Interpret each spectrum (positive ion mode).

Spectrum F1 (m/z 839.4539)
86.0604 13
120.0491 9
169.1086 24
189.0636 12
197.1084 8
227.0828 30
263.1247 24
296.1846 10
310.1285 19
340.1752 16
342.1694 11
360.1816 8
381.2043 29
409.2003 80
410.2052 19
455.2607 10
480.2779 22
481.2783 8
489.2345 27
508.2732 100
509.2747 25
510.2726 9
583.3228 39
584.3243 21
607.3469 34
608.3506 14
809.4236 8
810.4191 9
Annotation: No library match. No formula scored well. Low-mass fragments fit 169.1086 C7H13N4O+, 86.0604 C4H8NO+. Elutes at 3.9 min.

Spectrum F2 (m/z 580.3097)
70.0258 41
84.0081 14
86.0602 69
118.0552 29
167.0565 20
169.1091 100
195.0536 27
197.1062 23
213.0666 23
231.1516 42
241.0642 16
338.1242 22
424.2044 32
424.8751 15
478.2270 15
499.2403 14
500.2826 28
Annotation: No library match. No formula scored well. Low-mass fragments fit 167.0565 C6H7N4O2+, 86.0602 C4H8NO+, 84.0081 C3H2NO2+. Elutes at 3.7 min.

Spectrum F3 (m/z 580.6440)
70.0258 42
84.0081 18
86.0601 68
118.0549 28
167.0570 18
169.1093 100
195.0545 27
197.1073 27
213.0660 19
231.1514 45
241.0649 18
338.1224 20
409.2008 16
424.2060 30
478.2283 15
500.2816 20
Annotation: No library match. No formula scored well. Low-mass fragments fit 86.0601 C4H8NO+, 84.0081 C3H2NO2+. Elutes at 3.8 min.

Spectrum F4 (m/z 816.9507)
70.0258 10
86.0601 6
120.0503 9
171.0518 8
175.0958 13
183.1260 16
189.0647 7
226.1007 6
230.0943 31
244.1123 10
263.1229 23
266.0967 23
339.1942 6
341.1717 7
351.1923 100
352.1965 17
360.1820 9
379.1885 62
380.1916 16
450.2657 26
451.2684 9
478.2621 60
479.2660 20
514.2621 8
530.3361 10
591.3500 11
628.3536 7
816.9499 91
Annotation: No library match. No formula scored well. Low-mass fragments fit 86.0601 C4H8NO+. Elutes at 3.3 min.

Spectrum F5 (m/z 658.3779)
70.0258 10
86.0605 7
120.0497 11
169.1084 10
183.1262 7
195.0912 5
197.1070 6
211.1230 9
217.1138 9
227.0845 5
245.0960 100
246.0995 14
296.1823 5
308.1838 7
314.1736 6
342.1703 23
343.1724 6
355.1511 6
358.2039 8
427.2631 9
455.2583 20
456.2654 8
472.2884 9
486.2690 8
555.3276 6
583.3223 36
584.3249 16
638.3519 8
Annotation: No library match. No formula scored well. Low-mass fragments fit 169.1084 C7H13N4O+, 86.0605 C4H8NO+. Elutes at 3.7 min.

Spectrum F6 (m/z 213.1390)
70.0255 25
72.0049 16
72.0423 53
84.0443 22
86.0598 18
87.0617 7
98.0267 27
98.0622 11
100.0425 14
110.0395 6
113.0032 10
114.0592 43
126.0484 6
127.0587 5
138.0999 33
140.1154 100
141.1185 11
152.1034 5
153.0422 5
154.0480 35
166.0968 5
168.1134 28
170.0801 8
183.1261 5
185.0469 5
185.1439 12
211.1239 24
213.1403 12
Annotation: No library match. No formula scored well. Neutral losses: CO to 185.1439. Elutes at 3.0 min.

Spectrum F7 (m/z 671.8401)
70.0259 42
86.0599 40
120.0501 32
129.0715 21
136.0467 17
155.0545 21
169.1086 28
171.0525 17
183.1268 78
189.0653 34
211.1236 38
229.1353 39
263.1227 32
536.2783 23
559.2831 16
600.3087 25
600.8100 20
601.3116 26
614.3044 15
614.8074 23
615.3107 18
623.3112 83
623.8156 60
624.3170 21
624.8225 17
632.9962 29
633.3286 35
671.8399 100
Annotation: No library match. No formula scored well. Low-mass fragments fit 169.1086 C7H13N4O+, 86.0599 C4H8NO+. Elutes at 3.7 min.

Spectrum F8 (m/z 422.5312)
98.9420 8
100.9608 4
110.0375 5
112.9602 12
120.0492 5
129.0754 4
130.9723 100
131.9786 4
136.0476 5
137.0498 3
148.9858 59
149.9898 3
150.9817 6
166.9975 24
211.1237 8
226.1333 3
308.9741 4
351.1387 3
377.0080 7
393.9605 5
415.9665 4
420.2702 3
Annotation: Likely inorganic or metal-containing ion. Elutes at 4.0 min.

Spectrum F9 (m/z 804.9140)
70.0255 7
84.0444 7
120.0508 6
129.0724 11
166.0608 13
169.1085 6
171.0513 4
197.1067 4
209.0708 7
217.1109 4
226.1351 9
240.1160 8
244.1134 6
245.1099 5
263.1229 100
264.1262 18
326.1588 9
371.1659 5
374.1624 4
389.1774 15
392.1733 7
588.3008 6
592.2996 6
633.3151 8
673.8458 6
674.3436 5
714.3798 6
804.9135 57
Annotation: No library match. No formula scored well. Low-mass fragments fit 169.1085 C7H13N4O+, 84.0444 C4H6NO+. Elutes at 3.2 min.

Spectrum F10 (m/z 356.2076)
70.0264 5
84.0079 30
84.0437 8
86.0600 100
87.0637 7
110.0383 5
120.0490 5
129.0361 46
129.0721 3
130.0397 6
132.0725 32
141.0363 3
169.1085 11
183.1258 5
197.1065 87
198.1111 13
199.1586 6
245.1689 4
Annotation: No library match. No formula scored well. Low-mass fragments fit 169.1085 C7H13N4O+, 86.0600 C4H8NO+, 84.0079 C3H2NO2+. Elutes at 3.1 min.

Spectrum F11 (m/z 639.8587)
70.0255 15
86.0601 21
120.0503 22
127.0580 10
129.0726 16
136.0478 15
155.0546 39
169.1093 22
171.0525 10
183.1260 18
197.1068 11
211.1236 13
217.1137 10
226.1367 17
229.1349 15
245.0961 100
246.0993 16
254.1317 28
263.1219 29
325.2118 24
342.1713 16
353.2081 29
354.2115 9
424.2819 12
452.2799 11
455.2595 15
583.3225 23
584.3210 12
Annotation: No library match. No formula scored well. Low-mass fragments fit 86.0601 C4H8NO+. Elutes at 3.5 min.

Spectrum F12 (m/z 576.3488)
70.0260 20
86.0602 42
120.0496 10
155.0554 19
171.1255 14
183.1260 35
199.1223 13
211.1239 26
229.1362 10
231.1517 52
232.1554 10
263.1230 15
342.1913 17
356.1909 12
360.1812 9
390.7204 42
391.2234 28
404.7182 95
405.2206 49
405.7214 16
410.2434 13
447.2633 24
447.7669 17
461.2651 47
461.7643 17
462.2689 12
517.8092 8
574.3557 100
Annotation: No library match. No formula scored well. Low-mass fragments fit 86.0602 C4H8NO+. Elutes at 3.4 min.

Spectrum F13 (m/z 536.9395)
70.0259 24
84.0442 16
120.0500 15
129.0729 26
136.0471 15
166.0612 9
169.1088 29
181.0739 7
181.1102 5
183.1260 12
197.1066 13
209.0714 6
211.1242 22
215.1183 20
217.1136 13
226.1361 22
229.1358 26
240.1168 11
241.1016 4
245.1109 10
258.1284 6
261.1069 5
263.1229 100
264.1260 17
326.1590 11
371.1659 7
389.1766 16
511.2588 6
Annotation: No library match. No formula scored well. Low-mass fragments fit 169.1088 C7H13N4O+, 84.0442 C4H6NO+. Possible markers: 84.0442 (glutamate or glutamine fragment). Elutes at 3.2 min.

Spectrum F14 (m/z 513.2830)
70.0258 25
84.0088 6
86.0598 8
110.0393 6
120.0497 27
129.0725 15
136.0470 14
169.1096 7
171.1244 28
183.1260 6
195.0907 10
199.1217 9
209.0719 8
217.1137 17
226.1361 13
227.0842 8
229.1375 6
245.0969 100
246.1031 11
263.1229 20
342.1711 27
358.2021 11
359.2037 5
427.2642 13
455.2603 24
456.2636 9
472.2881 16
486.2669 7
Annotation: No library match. No formula scored well. Low-mass fragments fit 171.1244 C7H15N4O+, 86.0598 C4H8NO+. Elutes at 3.3 min.

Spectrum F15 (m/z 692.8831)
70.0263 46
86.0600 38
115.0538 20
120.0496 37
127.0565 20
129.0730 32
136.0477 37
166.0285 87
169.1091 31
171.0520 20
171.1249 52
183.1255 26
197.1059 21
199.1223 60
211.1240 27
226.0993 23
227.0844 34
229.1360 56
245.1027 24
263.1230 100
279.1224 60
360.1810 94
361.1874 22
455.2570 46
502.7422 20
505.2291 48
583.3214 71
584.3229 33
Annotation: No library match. No formula scored well. Low-mass fragments fit 115.0538 C9H7+, 86.0600 C4H8NO+. Elutes at 3.5 min.

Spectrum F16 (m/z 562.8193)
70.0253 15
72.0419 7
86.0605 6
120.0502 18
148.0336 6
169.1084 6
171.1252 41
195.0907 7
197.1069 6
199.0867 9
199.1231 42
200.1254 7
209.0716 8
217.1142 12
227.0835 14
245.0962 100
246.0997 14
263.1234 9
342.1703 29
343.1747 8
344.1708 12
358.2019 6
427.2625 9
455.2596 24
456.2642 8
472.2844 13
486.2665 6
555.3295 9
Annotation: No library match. No formula scored well. Low-mass fragments fit 169.1084 C7H13N4O+, 86.0605 C4H8NO+. Elutes at 3.4 min.

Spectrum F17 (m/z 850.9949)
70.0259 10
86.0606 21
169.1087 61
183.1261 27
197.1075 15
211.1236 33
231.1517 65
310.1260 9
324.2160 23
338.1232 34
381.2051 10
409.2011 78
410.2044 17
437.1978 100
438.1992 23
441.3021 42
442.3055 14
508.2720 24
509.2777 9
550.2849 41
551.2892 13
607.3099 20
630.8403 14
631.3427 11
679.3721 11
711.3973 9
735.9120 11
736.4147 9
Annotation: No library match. No formula scored well. Low-mass fragments fit 169.1087 C7H13N4O+, 86.0606 C4H8NO+. Elutes at 3.8 min.

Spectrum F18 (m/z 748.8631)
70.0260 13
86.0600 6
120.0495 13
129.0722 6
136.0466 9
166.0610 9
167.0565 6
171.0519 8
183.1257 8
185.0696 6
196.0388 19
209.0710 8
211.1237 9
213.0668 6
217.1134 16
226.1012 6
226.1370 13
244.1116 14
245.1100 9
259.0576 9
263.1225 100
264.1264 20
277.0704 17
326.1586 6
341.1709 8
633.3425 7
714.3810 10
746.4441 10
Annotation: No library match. No formula scored well. Low-mass fragments fit 167.0565 C6H7N4O2+, 86.0600 C4H8NO+. Elutes at 3.2 min.

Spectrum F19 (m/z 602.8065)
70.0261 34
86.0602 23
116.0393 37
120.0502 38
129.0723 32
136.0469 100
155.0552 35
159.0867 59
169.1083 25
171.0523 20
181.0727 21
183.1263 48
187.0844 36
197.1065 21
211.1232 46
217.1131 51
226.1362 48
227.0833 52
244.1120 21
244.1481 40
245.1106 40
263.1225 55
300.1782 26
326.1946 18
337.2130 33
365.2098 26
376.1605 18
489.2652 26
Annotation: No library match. No formula scored well. Low-mass fragments fit 169.1083 C7H13N4O+, 86.0602 C4H8NO+. Elutes at 3.1 min.

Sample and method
Source given for the study: Skin microbe isolates
Mass spectrometer: impact HD
Sample: material: culture extract of skin isolate; extract: SPE HLB, 100% MeOH elution; medium: TSB; setting: human skin isolate
Title: Human Skin Microbiome Isolates
